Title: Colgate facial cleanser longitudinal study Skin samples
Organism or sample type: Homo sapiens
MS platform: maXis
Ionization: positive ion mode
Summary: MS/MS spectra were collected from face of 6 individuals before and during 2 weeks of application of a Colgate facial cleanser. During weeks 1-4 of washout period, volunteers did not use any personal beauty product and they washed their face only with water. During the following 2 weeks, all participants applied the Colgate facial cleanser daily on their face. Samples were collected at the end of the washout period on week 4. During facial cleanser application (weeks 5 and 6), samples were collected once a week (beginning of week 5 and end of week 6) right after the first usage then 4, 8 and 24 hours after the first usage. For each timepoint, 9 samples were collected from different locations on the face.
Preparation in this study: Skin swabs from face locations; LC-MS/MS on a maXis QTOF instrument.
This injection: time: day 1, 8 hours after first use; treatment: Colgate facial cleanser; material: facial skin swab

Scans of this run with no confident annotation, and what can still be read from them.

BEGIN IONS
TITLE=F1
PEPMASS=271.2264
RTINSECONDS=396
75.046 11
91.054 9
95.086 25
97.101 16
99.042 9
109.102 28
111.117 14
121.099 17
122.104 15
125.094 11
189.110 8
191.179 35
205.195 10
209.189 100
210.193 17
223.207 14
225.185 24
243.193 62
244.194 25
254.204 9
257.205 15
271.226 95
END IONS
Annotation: Tentative composition C16H31O3+. Estimated probability 0.50.
Peaks:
  91.054 C7H7+
  95.086 C7H11+
  97.101 C7H13+
  99.042 C5H7O2+
  111.117 C8H15+
  191.179 C14H23+
  205.195 C15H25+
  209.189 C14H25O+
  223.207 C15H27O+
  225.185 C14H25O2+
  271.226 precursor

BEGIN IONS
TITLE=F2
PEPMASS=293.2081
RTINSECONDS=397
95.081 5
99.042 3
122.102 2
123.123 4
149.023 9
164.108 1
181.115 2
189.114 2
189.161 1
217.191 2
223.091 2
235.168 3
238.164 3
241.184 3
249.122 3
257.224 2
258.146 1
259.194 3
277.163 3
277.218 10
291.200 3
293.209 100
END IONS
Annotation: Ion formula C16H30NaO3+; adduct and structure open. This ion alone may not settle the call.

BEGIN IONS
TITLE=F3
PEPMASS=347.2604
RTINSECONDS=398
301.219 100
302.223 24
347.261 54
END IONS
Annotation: Precursor loses C2H6O to 301.219. Formula candidates: C19H39O3S+, score 0.27. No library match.

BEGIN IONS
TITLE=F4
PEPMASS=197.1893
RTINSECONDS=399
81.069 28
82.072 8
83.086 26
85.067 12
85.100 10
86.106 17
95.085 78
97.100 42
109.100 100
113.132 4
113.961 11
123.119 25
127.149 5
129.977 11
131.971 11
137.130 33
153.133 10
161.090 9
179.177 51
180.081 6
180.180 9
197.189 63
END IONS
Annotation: Likely formula C13H26O2 ([M+H-H2O]+, ion C13H25O+). This scan alone may not settle the call. Estimated probability 0.70.
Possible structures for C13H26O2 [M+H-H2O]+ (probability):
  Tridecanoic acid, CCCCCCCCCCCCC(=O)O: 0.26
  something else: 0.74
Peaks:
  81.069 C6H9+
  83.086 C6H11+
  85.100 C6H13+
  95.085 C7H11+
  97.100 C7H13+
  109.100 C8H13+
  113.132 C8H17+
  127.149 C9H19+
  197.189 precursor

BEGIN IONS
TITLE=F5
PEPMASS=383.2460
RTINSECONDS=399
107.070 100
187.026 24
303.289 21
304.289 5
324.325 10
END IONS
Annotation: [M+H]+ of C18H38O6S; probably 2-(2-tetradecoxyethoxy)ethyl hydrogen sulfate, CCCCCCCCCCCCCCOCCOCCOS(=O)(=O)O or a near isomer. Class: Organic sulfuric acids and derivatives. Estimated probability 0.75.
Possible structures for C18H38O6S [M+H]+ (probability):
  2-(2-tetradecoxyethoxy)ethyl hydrogen sulfate, CCCCCCCCCCCCCCOCCOCCOS(=O)(=O)O: 0.75
  something else: 0.25
Peaks:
  107.070 C4H11O3+
  187.026 C4H11O6S+
  303.289 C18H39O3+

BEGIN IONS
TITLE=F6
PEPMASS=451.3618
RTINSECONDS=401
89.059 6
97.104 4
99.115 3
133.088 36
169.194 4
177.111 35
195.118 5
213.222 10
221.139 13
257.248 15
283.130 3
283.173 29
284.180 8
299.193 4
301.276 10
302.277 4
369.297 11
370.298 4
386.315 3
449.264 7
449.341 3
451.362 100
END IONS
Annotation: Likely formula C24H50O7 ([M+H]+, ion C24H51O7+). Class: Organooxygen compounds. Estimated probability 0.92.
Possible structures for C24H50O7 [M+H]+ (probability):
  Hexaethylene glycol monododecyl ether, CCCCCCCCCCCCOCCOCCOCCOCCOCCOCCO: 0.38
  CCCCCCCCOCCOCCOCCOCCOCCOCCCCCCO: 0.06
  CCCCCCCOCCOCCOCCOCCOCCOCCOCCCCC: 0.04
  CCCCCCOCCOCCOCCOCCOCCOCCOCCCCCC: 0.04
  CCCCCCCCCCCCC(O)COCCOCCOCCOCCOCCO: 0.03
  something else: 0.45
Peaks:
  169.194 C12H25+
  213.222 C14H29O+
  257.248 C16H33O2+
  283.173 C12H27O7+
  369.297 C22H41O4+
  451.362 precursor

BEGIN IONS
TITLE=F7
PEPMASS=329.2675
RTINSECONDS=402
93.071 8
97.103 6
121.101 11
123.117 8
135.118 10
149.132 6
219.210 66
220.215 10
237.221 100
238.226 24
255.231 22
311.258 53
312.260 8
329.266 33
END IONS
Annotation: Likely the lipid MG 16:1 (C19H36O4, [M+H]+). Estimated probability 0.77.
Peaks:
  93.071 C7H9+
  121.101 C9H13+
  123.117 C9H15+
  135.118 C10H15+
  149.132 C11H17+
  219.210 C16H27+
  237.221 C16H29O+
  255.231 C16H31O2+
  311.258 C19H35O3+
  329.266 precursor

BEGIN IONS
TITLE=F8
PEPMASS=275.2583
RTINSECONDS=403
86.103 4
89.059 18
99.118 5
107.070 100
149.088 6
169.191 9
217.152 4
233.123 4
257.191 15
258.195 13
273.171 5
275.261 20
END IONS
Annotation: Likely formula C16H34O3 ([M+H]+, ion C16H35O3+). Class: Organooxygen compounds. This scan alone may not settle the call. Estimated probability 0.83.
Possible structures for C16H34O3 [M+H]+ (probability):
  2-(2-dodecoxyethoxy)ethanol, CCCCCCCCCCCCOCCOCCO: 0.37
  something else: 0.63
Peaks:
  99.118 C7H15+
  107.070 C4H11O3+

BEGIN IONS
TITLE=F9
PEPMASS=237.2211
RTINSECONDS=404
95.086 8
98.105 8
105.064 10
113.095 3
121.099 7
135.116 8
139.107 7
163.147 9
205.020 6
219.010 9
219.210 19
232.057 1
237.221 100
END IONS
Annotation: Ion formula C16H29O+; adduct and structure open.

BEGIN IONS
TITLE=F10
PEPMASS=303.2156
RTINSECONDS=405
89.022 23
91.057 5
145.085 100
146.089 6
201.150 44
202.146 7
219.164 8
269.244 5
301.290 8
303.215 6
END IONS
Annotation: Tentative composition C16H31O5+. This scan alone may not settle the call. Estimated probability 0.70.
Peaks:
  89.022 C3H5O3+
  145.085 C7H13O3+
  303.215 precursor

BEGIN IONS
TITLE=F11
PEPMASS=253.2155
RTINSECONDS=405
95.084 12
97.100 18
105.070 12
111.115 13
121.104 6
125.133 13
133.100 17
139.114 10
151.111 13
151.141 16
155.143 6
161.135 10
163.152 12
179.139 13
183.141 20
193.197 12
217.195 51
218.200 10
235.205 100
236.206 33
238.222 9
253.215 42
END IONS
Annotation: Ion formula C16H29O2+; adduct and structure open. This scan alone may not settle the call. Estimated probability 0.98.
Peaks:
  97.100 C7H13+
  105.070 C8H9+
  125.133 C9H17+
  133.100 C10H13+
  151.111 C10H15O+
  155.143 C10H19O+
  217.195 C16H25+
  235.205 C16H27O+
  253.215 precursor

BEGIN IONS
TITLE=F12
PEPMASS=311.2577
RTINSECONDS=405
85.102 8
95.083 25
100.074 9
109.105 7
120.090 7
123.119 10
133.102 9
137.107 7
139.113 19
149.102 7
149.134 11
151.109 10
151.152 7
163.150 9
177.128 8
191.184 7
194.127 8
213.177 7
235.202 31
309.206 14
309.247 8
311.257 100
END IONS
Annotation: Tentative composition C19H35O3+.

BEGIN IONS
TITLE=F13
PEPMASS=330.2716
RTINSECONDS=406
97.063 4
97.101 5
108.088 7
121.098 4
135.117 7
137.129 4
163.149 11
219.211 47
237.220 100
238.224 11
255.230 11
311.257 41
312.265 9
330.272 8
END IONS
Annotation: A weak lead: MG 16:1, C19H36O4, [M+H]+. The selected precursor is its M+1 isotope peak. Estimated probability 0.55.

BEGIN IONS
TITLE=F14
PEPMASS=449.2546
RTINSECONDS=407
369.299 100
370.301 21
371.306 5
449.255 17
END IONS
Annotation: [M+Na]+ of C20H42O7S; probably 2-[2-(2-tetradecoxyethoxy)ethoxy]ethyl hydrogen sulfate, CCCCCCCCCCCCCCOCCOCCOCCOS(=O)(=O)O or a near isomer. Class: Organic sulfuric acids and derivatives. Estimated probability 0.79.
Possible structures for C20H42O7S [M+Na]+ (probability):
  2-[2-(2-tetradecoxyethoxy)ethoxy]ethyl hydrogen sulfate, CCCCCCCCCCCCCCOCCOCCOCCOS(=O)(=O)O: 0.79
  something else: 0.21
Peaks:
  369.299 C20H42NaO4+
  449.255 precursor

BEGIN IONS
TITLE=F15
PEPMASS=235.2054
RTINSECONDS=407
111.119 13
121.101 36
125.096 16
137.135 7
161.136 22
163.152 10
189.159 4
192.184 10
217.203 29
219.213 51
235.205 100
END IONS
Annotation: Tentative composition C16H27O+. This scan alone may not settle the call.

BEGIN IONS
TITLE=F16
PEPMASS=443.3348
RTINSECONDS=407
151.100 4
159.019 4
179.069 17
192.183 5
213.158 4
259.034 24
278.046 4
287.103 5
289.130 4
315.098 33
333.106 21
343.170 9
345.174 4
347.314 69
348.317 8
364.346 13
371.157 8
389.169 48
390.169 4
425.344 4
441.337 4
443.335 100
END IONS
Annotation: Tentative composition C23H48NaO6+. This ion alone may not settle the call.

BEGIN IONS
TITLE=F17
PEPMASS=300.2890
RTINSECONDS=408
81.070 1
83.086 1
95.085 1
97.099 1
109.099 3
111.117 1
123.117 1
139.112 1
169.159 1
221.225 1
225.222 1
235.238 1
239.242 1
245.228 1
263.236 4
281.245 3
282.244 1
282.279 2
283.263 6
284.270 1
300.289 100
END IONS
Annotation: [M+H]+ of C18H37NO2; a weak lead is Palmitoylethanolamide, CCCCCCCCCCCCCCCC(=O)NCCO or something close to it. Estimated probability 0.65.
Possible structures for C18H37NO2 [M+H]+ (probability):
  Palmitoylethanolamide, CCCCCCCCCCCCCCCC(=O)NCCO: 0.33
  something else: 0.67
Peaks:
  81.070 C6H9+
  83.086 C6H11+
  95.085 C7H11+
  111.117 C8H15+
  123.117 C9H15+
  139.112 C9H15O+
  169.159 C11H21O+
  221.225 C16H29+
  225.222 C15H29O+
  282.279 C18H36NO+
  283.263 C18H35O2+
  300.289 precursor

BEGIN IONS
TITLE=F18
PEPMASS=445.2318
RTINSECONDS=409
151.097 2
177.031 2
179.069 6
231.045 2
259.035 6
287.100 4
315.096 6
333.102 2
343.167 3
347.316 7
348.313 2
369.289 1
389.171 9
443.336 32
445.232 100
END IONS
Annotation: Tentative composition C20H39NaO7P+.

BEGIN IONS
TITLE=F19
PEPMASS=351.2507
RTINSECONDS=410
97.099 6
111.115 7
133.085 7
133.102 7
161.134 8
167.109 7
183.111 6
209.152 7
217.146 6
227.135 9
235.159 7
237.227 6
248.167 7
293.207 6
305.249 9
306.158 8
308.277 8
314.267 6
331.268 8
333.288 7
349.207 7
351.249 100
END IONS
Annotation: Ion formula C19H36NaO4+; adduct and structure open. This ion alone may not settle the call.

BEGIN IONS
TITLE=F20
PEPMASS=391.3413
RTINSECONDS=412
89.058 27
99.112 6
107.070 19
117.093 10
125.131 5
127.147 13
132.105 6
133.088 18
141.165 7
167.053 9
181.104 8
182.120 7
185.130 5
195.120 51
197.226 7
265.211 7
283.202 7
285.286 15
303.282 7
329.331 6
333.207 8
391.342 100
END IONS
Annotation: Tentative composition C22H47O5+. This scan alone may not settle the call.

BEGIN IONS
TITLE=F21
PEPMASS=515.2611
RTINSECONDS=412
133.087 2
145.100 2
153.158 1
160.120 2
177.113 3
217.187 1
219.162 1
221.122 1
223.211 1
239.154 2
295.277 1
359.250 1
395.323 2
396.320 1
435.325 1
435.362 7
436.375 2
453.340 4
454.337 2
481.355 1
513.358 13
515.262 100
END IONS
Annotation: No confident formula. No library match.

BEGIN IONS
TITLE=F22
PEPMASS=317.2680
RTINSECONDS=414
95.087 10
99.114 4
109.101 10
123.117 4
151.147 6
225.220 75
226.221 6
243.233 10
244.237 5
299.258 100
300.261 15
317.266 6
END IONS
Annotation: Likely the lipid MG 15:0 (C18H36O4, [M+H]+). Estimated probability 0.80.
Peaks:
  109.101 C8H13+
  123.117 C9H15+
  151.147 C11H19+
  225.220 C15H29O+
  243.233 C15H31O2+
  299.258 C18H35O3+
  317.266 precursor
